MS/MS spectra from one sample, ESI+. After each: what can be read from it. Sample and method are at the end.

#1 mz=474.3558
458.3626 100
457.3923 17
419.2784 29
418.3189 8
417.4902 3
Best ion formula, uncertain: C29H48NO4+. This scan alone may not settle the call. It comes off at 26.9 min.

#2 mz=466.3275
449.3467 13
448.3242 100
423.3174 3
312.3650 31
Composition C23H49NO6P+; not identified further. This scan alone may not settle the call. Much of the strong signal is not assigned to this ion. It comes off at 27.0 min.

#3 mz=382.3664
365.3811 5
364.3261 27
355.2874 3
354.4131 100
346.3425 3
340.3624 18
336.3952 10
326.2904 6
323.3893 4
Best ion formula, uncertain: C24H48NO2+. Much of the strong signal is not assigned to this ion. It comes off at 27.0 min.

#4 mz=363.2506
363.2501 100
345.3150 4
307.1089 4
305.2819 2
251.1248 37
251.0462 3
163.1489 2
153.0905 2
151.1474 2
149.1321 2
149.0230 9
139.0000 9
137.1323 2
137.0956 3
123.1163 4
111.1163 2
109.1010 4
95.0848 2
Best ion formula, uncertain: C20H36NaO4+. The call may need more than this one scan. Confidence 0.66. It comes off at 27.0 min.
Candidates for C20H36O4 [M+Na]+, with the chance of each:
- 12-acetyloxyoctadec-9-enoic acid, CCCCCCC(CC=CCCCCCCCC(=O)O)OC(C)=O (0.07)
- 8-acetyloxyoctadec-9-enoic acid, CCCCCCCCC=CC(CCCCCCC(=O)O)OC(C)=O (0.05)
- not listed (0.88)

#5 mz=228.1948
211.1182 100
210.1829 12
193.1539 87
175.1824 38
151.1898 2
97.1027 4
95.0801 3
Composition C13H26NO2+; not identified further. This scan alone may not settle the call. Much of the strong signal is not assigned to this ion. It comes off at 27.1 min.

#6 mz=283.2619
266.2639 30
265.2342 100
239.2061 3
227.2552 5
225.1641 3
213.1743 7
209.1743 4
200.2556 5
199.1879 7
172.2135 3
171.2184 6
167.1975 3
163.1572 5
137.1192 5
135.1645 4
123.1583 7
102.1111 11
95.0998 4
Best ion formula, uncertain: C18H35O2+. It comes off at 27.1 min.

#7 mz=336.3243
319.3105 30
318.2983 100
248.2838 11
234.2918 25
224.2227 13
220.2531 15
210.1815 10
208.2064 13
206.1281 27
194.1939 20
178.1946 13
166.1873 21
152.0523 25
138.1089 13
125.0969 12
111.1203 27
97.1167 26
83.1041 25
Best ion formula, uncertain: C22H42NO+. This scan alone may not settle the call. It comes off at 27.2 min.

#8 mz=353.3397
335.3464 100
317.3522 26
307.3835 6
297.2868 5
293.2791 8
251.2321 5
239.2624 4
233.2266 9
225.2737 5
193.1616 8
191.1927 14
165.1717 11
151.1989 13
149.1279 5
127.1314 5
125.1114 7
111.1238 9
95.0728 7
Composition C23H45O2+; not identified further. This scan alone may not settle the call. Much of the strong signal is not assigned to this ion. It comes off at 27.2 min.

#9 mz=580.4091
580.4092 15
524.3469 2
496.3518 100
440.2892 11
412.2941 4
Fragments: 496.3518 C30H46N3O3+, 440.2892 C26H38N3O3+. Best ion formula, uncertain: C35H54N3O4+. Confidence 0.64. It comes off at 27.2 min.

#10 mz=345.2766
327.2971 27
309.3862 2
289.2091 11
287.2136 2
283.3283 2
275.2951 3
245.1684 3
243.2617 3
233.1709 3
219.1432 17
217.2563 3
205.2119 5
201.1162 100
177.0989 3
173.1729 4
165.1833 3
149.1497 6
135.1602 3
Best ion formula, uncertain: C23H37O2+. This scan alone may not settle the call. Much of the strong signal is not assigned to this ion. It comes off at 27.3 min.

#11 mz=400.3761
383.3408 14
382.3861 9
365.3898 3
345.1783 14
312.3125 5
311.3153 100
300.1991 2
Best ion formula, uncertain: C24H50NO3+. It comes off at 27.3 min.

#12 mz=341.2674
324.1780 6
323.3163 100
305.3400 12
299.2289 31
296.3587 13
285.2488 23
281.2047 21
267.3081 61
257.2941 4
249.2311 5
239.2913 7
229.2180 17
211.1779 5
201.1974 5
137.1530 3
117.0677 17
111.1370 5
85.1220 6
Best ion formula, uncertain: C20H37O4+. Another ion of the same compound would help confirm this. Much of the strong signal is not assigned to this ion. It comes off at 27.4 min.

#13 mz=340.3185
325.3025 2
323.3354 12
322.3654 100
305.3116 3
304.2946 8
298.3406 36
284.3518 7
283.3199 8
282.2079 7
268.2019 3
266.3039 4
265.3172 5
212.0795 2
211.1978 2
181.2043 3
Composition C21H42NO2+; not identified further. This scan alone may not settle the call. Much of the strong signal is not assigned to this ion. It comes off at 27.5 min.

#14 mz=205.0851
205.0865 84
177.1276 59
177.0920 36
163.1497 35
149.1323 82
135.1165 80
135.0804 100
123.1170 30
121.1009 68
Best ion formula, uncertain: C12H13O3+. The call may need more than this one scan. It comes off at 27.6 min.

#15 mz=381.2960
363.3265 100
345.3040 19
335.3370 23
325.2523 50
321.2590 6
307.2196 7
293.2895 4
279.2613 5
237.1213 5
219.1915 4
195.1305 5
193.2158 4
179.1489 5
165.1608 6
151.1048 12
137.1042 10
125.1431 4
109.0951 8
Best ion formula, uncertain: C21H42NaO4+. This scan alone may not settle the call. It comes off at 27.8 min.

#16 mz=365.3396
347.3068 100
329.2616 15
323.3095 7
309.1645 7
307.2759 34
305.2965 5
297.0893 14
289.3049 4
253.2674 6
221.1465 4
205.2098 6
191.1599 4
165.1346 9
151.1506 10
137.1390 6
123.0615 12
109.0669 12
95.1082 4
Composition C24H45O2+; not identified further. This scan alone may not settle the call. Much of the strong signal is not assigned to this ion. It comes off at 27.8 min.

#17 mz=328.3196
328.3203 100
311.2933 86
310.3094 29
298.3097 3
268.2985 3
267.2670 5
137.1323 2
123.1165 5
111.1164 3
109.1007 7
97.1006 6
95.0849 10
Assigned ions: 311.2933 C20H39O2+, 310.3094 C20H40NO+, 109.1007 C8H13+, 95.0849 C7H11+. Likely NAE 18:0, CCCCCCCCCCCCCCCCCC(=O)NCCO or a close isomer (C20H41NO2, [M+H]+). Likely class: Organonitrogen compounds. Confidence 0.70. It comes off at 27.9 min.
Candidates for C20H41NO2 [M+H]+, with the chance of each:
- NAE 18:0, CCCCCCCCCCCCCCCCCC(=O)NCCO (0.70)
- not listed (0.30)

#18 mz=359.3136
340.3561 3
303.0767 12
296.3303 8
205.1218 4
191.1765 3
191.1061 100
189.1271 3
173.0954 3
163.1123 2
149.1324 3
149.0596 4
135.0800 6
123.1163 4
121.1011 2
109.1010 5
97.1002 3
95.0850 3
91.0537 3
Best ion formula, uncertain: C21H43O4+. Another ion of the same compound would help confirm this. It comes off at 27.9 min.

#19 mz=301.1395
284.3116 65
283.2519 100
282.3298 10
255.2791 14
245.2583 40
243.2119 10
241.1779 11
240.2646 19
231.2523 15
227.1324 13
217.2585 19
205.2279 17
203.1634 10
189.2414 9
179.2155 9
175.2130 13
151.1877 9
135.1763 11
Composition C16H22NaO4+; not identified further. This scan alone may not settle the call. It comes off at 28.0 min.

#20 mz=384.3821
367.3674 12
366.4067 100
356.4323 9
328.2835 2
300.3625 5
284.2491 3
Best ion formula, uncertain: C24H50NO2+. This scan alone may not settle the call. Much of the strong signal is not assigned to this ion. It comes off at 28.0 min.

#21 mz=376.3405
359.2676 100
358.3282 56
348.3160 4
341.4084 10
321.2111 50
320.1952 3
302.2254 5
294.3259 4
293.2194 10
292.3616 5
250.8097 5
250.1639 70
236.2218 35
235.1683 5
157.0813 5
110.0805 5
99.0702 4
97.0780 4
Best ion formula, uncertain: C21H46NO4+. Another ion of the same compound would help confirm this. It comes off at 28.0 min.

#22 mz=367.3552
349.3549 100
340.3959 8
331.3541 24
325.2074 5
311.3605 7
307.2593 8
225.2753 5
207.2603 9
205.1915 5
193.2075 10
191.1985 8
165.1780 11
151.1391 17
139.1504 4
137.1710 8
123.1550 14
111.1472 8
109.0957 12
Best ion formula, uncertain: C24H47O2+. Much of the strong signal is not assigned to this ion. It comes off at 28.0 min.

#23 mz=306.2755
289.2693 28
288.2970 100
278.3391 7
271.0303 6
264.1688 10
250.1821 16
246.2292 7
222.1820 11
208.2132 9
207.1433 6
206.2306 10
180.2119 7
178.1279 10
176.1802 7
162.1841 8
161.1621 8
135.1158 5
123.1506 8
Best ion formula, uncertain: C18H37NNaO+. Another ion of the same compound would help confirm this. It comes off at 28.1 min.

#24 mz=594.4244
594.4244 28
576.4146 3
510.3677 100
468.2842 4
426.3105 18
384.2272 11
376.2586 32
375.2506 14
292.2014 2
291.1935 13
Tentative formulas, best first: C36H56N3O4+ 0.41. It comes off at 28.2 min.

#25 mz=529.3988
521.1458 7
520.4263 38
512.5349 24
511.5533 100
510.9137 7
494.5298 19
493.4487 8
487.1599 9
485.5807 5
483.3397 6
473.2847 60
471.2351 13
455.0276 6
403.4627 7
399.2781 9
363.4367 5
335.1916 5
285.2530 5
Best ion formula, uncertain: C32H53N2O4+. This scan alone may not settle the call. Much of the strong signal is not assigned to this ion. It comes off at 28.3 min.

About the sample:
Sample origin: Homo sapiens
Mass spectrometer: LTQ Orbitrap Velos
Study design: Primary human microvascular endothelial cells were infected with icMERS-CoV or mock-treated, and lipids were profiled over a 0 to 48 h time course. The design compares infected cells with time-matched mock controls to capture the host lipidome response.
Extract: MPLEx chloroform phase (lipids)
Treatment: mock infection
Material: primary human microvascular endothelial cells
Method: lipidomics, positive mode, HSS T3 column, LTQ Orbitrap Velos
Time: 12 h
Dataset: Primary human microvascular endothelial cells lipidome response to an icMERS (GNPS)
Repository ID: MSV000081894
